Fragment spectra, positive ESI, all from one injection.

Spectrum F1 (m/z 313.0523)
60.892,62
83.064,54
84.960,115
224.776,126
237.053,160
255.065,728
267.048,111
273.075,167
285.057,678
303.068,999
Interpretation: Precursor loses CO to 285.057, CH2O2 to 267.048. It comes off at 1.8 min.

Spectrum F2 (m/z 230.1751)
57.071,255 = C4H9+ (C8H15NO3 lost)
67.055,65 = C5H7+ (C7H17NO3 lost)
71.086,426 = C5H11+ (C7H13NO3 lost)
76.040,999 = C2H6NO2+ (C10H18O lost)
81.070,163 = C6H9+ (C6H15NO3 lost)
85.102,254 = C6H13+ (C6H11NO3 lost)
89.879,47
89.893,53
95.086,195 = C7H11+ (C5H13NO3 lost)
127.033,53
154.183,56
155.143,195 = C10H19O+ (C2H5NO2 lost)
224.781,90
224.803,57
Interpretation: [M+H]+ of C12H23NO3; a weak lead is Gly-C10:0, CCCCCCCCCC(=O)NCC(=O)O or something close to it. It comes off at 4.7 min.
Ranked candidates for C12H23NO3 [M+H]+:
- 0.45 Gly-C10:0, CCCCCCCCCC(=O)NCC(=O)O
- 0.55 not listed

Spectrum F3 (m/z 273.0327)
111.985,37
129.996,255 = C4H4NO2S+ (*c1nc(C(=O)O)cs1)
144.044,999 = C9H6NO+ (*C(=O)c1c[nH]c2ccccc12)
172.006,32
206.056,27
273.034,105 = precursor
Interpretation: Likely Indolokine A5, O=C(O)c1csc(C(=O)c2c[nH]c3ccccc23)n1 (C13H8N2O3S, [M+H]+). Class: Indoles and derivatives. It comes off at 4.0 min.
Ranked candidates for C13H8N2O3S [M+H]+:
- 0.73 Indolokine A5, O=C(O)c1csc(C(=O)c2c[nH]c3ccccc23)n1
- 0.03 1H-indole-3-carbonyl 1,3-thiazole-4-carboxylate, O=C(OC(=O)c1c[nH]c2ccccc12)c1cscn1
- 0.24 not listed

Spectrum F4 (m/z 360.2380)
57.071,128 = C4H9+
74.097,999 = C4H12N+
303.334,104
313.752,51
Interpretation: Best ion formula, uncertain: C18H34NO6+. It comes off at 4.6 min.

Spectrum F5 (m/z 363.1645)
69.034,999 = C4H5O+
87.044,369 = C4H7O2+
105.055,88 = C4H9O3+
146.065,27
155.070,79 = C8H11O3+
166.188,28
173.081,59 = C8H13O4+ (C8H14O5 lost)
219.014,92 = C7H7O8+ (C9H20O lost)
219.041,152
303.326,40
Interpretation: [M+H]+ of C16H26O9; best candidate, uncertain: CC(O)CC(=O)OC(C)CC(=O)OC(C)CC(=O)OC(C)CC(=O)O. It comes off at 3.4 min.
Ranked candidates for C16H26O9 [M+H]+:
- 0.56 CC(O)CC(=O)OC(C)CC(=O)OC(C)CC(=O)OC(C)CC(=O)O
- 0.44 not listed

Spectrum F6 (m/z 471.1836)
57.944,45
152.002,52
195.063,498 = C8H12NaO4+
213.074,307 = C8H14NaO5+
218.185,561
281.099,912 = C12H18NaO6+ (C8H14O5 lost)
299.109,519
303.321,128
367.137,382 = C16H24NaO8+ (C4H8O3 lost)
385.147,292 = C16H26NaO9+ (C4H6O2 lost)
471.183,999 = precursor
Interpretation: Likely CC(O)CC(=O)OC(C)CC(=O)OC(C)CC(=O)OC(C)CC(=O)OC(C)CC(=O)O (C20H32O11, [M+Na]+). It comes off at 3.9 min.
Ranked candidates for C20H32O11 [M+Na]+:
- 0.77 CC(O)CC(=O)OC(C)CC(=O)OC(C)CC(=O)OC(C)CC(=O)OC(C)CC(=O)O
- 0.23 not listed

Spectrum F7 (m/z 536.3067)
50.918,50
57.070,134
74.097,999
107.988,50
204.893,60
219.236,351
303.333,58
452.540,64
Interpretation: Low-mass fragments fit 74.097 C4H12N+, 57.070 C4H9+. It comes off at 4.6 min.

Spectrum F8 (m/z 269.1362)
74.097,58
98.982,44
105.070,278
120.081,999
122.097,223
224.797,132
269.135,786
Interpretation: Low-mass fragments fit 122.097 C8H12N+, 120.081 C8H10N+, 105.070 C8H9+, 74.097 C4H12N+. It comes off at 3.2 min.

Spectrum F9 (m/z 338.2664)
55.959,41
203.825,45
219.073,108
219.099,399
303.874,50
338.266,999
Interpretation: Best ion formula, uncertain: C18H37NNaO3+. This ion alone may not settle the call. It comes off at 5.1 min.

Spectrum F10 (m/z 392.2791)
57.071,100 = C4H9+
74.097,999 = C4H12N+
223.069,198
357.957,44
Interpretation: Best ion formula, uncertain: C23H38NO4+. It comes off at 5.0 min.
Ranked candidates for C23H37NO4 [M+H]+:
- 0.42 methyl 4-[11-(butylamino)-11-oxoundecoxy]benzoate, CCCCNC(=O)CCCCCCCCCCOc1ccc(C(=O)OC)cc1
- 0.09 CCN(CC)C(=O)C1CCC2C3CCC(=O)C(C)(CCC(=O)O)C3CCC12C
- 0.49 not listed

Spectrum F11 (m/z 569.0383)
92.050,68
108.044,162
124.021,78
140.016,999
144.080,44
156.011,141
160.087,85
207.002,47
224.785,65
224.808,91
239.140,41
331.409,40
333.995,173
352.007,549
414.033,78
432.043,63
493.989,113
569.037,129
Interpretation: Low-mass fragments fit 160.087 C9H10N3+, 108.044 C6H6NO+, 92.050 C6H6N+. It comes off at 2.8 min.

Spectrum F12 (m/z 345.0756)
51.968,27
68.041,33
84.960,97
124.969,34
224.791,80
299.069,101
317.081,999 = C20H13O4+ (CO lost)
317.124,39
318.004,32
335.090,733
340.095,40
345.074,56 = precursor
Interpretation: Best ion formula, uncertain: C21H13O5+. It comes off at 1.5 min.

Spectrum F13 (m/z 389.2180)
57.070,122 = C4H9+
61.069,50
74.097,999 = C4H12N+
92.113,55
110.106,48
165.827,53
224.797,153
Interpretation: Likely formula C20H28N4O4 ([M+H]+, ion C20H29N4O4+). Class: Benzene and substituted derivatives. It comes off at 2.4 min.

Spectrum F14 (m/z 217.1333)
86.060,42 = C4H8NO+ (C9H9N lost)
93.070,72 = C7H9+ (C6H8N2O lost)
97.076,963 = C5H9N2+ (C8H8O lost)
101.060,42
111.044,98
120.021,37
121.065,999 = C8H9O+ (C5H8N2 lost)
129.054,41
139.050,50
155.070,150
173.081,181
182.060,69
193.947,51
194.943,173
211.011,40
217.133,679 = precursor
Interpretation: Ion formula C13H17N2O+; adduct and structure open. A better scan would help confirm this. It comes off at 1.9 min.

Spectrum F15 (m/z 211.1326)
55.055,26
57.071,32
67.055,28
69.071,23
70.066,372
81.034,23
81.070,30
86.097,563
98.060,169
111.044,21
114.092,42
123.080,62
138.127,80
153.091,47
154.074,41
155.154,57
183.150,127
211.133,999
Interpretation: Low-mass fragments fit 153.091 C9H13O2+, 138.127 C9H16N+, 123.080 C8H11O+, 86.097 C5H12N+, 81.070 C6H9+, 67.055 C5H7+. It comes off at 5.0 min.

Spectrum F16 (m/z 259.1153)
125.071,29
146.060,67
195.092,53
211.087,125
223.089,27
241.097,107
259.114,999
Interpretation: Ion formula C10H20NaO6+; adduct and structure open. This ion alone may not settle the call. It comes off at 1.8 min.

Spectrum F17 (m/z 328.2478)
57.070,117 = C4H9+
74.097,999 = C4H12N+
98.976,54
106.050,62 = C3H8NO3+
151.089,57
224.785,130
224.806,94
Interpretation: Tentatively the lipid FA 15:1 amide of serine (C18H33NO4, [M+H]+). It comes off at 4.5 min.

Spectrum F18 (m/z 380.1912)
69.034,999 = C4H5O+
70.066,54
74.097,110
87.044,389 = C4H7O2+
105.055,112 = C4H9O3+
155.070,193 = C8H11O3+
173.081,136 = C8H13O4+
Interpretation: Likely CC(O)CC(=O)OC(C)CC(=O)OC(C)CC(=O)OC(C)CC(=O)O (C16H26O9, [M+NH4]+). Class: Carboxylic acids and derivatives. It comes off at 3.4 min.
Ranked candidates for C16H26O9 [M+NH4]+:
- 0.77 CC(O)CC(=O)OC(C)CC(=O)OC(C)CC(=O)OC(C)CC(=O)O
- 0.23 not listed

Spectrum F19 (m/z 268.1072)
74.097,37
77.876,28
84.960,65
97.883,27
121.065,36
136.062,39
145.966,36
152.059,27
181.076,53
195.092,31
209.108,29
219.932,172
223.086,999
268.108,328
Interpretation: Precursor loses CH3NO to 223.086. Tentative formulas, best first: C15H14N3O2+ (score 0.16, explains 60%). It comes off at 2.1 min.

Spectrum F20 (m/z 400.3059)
57.070,103 = C4H9+
74.097,999 = C4H12N+
106.994,29
127.999,35
223.813,32
340.080,34
Interpretation: Best ion formula, uncertain: C22H42NO5+. A better scan would help confirm this. It comes off at 4.7 min.

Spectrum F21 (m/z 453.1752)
55.055,102 = C4H7+
83.049,151 = C5H7O+
104.042,31
111.044,201 = C6H7O2+
113.060,34
127.075,67 = C7H11O2+
133.028,38
149.023,457 = C8H5O3+
155.070,994 = C8H11O3+
174.096,39
193.049,999 = C10H9O4+
237.075,306 = C12H13O5+
255.085,142
281.103,206
301.994,38
303.331,55
409.145,145
453.174,295 = precursor
Interpretation: [M+H]+ of C22H28O10; a weak lead is O=C1CCCCC(=O)OCCOCCOC(=O)c2cccc(c2)C(=O)OCCOCCO1 or something close to it. It comes off at 4.5 min.
Ranked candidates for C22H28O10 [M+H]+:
- 0.30 O=C1CCCCC(=O)OCCOCCOC(=O)c2ccccc2C(=O)OCCOCCO1
- 0.23 O=C1CCCCC(=O)OCCOCCOC(=O)c2cccc(c2)C(=O)OCCOCCO1
- 0.03 O=C1CCCCC(=O)OCCOCCOC(=O)c2ccc(cc2)C(=O)OCCOCCO1 (in silico)
- 0.44 not listed

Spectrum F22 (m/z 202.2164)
51.985,63
57.070,164 = C4H9+ (C8H19NO lost)
62.061,83 = C2H8NO+ (C10H20 lost)
72.081,121 = C4H10N+ (C8H18O lost)
184.205,97 = C12H26N+ (H2O lost)
202.216,999 = precursor
Interpretation: Likely formula C12H27NO ([M+H]+, ion C12H28NO+). It comes off at 4.0 min.
Ranked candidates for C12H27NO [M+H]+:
- 0.06 1-(nonylamino)propan-2-ol, CCCCCCCCCNCC(C)O
- 0.04 2-(8-methylnonylamino)ethanol, CC(C)CCCCCCCNCCO
- 0.03 N-methyl-N-undecylhydroxylamine, CCCCCCCCCCCN(C)O
- 0.03 3-[bis(2-methylpropyl)amino]-2-methylpropan-1-ol, CC(C)CN(CC(C)C)CC(C)CO (in silico)
- 0.84 not listed

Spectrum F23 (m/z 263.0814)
83.070,14
96.014,14
218.923,27
218.948,122
245.071,373 = C16H9N2O+ (H2O lost)
263.081,999 = precursor
Interpretation: Likely formula C16H10N2O2 ([M+H]+, ion C16H11N2O2+). It comes off at 3.6 min.
Ranked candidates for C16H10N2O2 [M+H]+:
- 0.06 5,7-dihydroquinolino[3,4-b]quinoline-6,12-dione, O=c1[nH]c2ccccc2c2c(=O)c3ccccc3[nH]c12
- 0.04 OC=c1cc(O)c2nccc3c4ccccc4nc1c23
- 0.90 not listed

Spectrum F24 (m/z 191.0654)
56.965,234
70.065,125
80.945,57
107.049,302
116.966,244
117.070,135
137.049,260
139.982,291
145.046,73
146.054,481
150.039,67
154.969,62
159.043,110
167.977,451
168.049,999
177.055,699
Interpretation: Low-mass fragments fit 117.070 C9H9+. It comes off at 1.6 min.

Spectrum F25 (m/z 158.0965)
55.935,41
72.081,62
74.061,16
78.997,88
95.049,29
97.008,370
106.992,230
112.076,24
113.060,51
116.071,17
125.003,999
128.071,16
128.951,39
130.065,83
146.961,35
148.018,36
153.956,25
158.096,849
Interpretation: Low-mass fragments fit 130.065 C9H8N+. It comes off at 1.5 min.

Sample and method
Organism: Bacillus subtilis
Acquired on: Q Exactive HF
Preparation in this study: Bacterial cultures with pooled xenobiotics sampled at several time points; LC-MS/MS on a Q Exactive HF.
Sample: time: time point 1; method: Q Exactive HF
Dataset: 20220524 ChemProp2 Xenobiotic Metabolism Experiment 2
